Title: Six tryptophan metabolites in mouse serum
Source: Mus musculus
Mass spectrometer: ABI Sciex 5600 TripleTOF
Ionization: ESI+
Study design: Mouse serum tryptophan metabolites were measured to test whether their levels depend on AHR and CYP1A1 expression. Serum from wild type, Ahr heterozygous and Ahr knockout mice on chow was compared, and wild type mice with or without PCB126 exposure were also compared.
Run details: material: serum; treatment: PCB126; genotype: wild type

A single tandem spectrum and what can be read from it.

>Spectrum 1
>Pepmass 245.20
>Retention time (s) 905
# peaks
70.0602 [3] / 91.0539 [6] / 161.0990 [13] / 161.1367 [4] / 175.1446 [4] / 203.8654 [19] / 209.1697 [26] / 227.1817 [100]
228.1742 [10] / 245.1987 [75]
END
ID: Likely inorganic or metal-containing ion. A better scan would help confirm this. (p = 0.78)
